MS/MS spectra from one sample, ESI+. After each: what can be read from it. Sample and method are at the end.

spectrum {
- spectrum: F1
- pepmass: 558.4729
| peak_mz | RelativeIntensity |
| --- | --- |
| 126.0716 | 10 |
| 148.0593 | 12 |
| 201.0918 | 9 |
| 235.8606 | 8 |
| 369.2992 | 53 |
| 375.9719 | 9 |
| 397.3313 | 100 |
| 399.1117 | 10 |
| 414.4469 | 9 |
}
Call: Best ion formula, uncertain: C32H64NO6+. It comes off at 9.2 min. Energy setting: 23.
Peaks: 201.0918 C13H13O2+; 369.2992 C22H41O4+; 397.3313 C24H45O4+

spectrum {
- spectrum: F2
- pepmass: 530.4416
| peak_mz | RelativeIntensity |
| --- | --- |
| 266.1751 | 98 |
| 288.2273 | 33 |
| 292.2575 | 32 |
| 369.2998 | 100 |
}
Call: Best ion formula, uncertain: C30H60NO6+. (p = 0.62). It comes off at 9.2 min. Energy setting: 23.
Peaks: 266.1751 C15H24NO3+; 369.2998 C22H41O4+

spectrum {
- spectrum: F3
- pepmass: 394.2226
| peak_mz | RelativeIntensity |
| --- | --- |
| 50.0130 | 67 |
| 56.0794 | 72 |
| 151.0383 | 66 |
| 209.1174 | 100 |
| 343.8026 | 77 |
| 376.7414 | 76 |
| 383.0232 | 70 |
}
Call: Best ion formula, uncertain: C21H32NO6+. This ion alone may not settle the call. It comes off at 9.2 min. Energy setting: 23.

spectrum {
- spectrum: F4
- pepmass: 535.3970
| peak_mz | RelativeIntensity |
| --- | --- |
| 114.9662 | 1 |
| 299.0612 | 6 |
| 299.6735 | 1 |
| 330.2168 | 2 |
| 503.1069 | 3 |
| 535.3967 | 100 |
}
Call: Best ion formula, uncertain: C30H56NaO6+. This ion alone may not settle the call. It comes off at 9.2 min. Energy setting: 23.

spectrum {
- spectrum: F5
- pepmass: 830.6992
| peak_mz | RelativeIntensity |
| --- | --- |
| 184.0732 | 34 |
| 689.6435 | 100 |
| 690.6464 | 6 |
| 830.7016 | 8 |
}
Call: Likely the lipid PC O-40:1 (C48H96NO7P, [M+H]+). This scan alone may not settle the call. (p = 0.77) The spectrum may be mixed. It comes off at 9.2 min. Energy setting: 23.
Peaks: 184.0732 C5H15NO4P+; 689.6435 C45H85O4+; 830.7016 precursor

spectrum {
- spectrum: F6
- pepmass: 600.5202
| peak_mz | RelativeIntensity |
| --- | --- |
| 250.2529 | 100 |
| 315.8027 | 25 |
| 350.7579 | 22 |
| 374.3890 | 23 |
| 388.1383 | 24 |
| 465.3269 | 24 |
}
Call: Tentative formulas, best first: C35H70NO6+ (29% of fragment height). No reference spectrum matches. It comes off at 9.3 min. Energy setting: 23.

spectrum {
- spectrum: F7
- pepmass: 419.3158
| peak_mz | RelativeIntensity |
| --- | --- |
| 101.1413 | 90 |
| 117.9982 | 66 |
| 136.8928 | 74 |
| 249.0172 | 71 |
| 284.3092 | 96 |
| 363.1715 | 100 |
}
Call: Best ion formula, uncertain: C26H43O4+. This scan alone may not settle the call. Some main peaks are unassigned, so the spectrum may be mixed. It comes off at 9.3 min. Energy setting: 23.

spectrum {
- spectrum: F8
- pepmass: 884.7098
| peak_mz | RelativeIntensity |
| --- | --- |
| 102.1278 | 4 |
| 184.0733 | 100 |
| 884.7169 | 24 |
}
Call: Best ion formula, uncertain: C51H99NO8P+. (p = 0.89). It comes off at 9.3 min. Energy setting: 23.
Peaks: 102.1278 C6H16N+; 184.0733 C5H15NO4P+; 884.7169 precursor

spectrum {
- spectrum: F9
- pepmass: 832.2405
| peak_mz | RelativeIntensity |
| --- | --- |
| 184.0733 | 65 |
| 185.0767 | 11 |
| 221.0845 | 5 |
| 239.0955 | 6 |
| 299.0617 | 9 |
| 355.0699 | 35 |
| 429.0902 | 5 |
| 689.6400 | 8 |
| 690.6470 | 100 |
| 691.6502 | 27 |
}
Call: Reads as siloxane background ion. This scan alone may not settle the call. (p = 0.93) The spectrum may be mixed. It comes off at 9.3 min. Energy setting: 23.

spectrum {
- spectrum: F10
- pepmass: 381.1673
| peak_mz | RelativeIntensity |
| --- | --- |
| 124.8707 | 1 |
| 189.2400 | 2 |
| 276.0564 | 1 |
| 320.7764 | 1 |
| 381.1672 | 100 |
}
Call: Best ion formula, uncertain: C21H26NaO5+. This ion alone may not settle the call. It comes off at 9.3 min. Energy setting: 23.

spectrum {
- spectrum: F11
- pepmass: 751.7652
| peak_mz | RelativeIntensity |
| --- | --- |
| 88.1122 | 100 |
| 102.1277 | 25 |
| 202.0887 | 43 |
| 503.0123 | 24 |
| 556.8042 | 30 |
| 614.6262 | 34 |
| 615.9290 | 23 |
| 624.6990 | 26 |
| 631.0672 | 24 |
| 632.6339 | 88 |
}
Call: Formula: undetermined. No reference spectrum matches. It comes off at 9.3 min. Energy setting: 23.

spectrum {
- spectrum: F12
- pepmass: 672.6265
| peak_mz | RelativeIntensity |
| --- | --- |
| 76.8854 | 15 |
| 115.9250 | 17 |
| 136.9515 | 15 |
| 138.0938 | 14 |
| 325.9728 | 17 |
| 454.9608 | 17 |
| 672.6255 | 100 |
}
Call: Reads as inorganic or metal-containing ion. (p = 0.65). It comes off at 9.3 min. Energy setting: 23.

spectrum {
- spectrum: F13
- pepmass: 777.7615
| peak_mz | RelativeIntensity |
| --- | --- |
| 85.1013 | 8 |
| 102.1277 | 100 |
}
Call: Formula: undetermined. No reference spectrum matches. It comes off at 9.3 min. Energy setting: 23.

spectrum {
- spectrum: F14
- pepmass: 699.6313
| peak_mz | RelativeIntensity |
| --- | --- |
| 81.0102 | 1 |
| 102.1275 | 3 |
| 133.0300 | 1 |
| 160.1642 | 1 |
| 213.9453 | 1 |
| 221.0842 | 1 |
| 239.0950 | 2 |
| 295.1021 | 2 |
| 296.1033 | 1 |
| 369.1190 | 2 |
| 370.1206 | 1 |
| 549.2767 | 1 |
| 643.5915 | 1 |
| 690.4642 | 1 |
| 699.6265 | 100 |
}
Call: Best ion formula, uncertain: C42H84NO6+. What was isolated is the M+1 isotope of that ion. It comes off at 9.3 min. Energy setting: 23.

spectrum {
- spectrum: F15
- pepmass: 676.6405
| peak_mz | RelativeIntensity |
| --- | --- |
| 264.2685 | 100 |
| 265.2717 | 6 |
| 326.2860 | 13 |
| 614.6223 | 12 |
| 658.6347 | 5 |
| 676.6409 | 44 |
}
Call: Tentative formulas, best first: C47H82NO+ (51% of fragment height). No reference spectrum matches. It comes off at 9.3 min. Energy setting: 23.

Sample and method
Organism: Homo sapiens
Acquired on: Thermo Orbitrap Exploris 240
Preparation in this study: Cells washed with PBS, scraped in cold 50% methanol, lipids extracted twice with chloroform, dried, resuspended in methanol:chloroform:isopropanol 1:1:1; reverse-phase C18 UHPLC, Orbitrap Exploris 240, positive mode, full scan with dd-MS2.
This injection: time: 48 hours post infection; strain: HFF-hTERT fibroblasts; material: cultured fibroblast cells; treatment: mock infection; sample source: Primary human fibroblast cells (HFF)
Dataset: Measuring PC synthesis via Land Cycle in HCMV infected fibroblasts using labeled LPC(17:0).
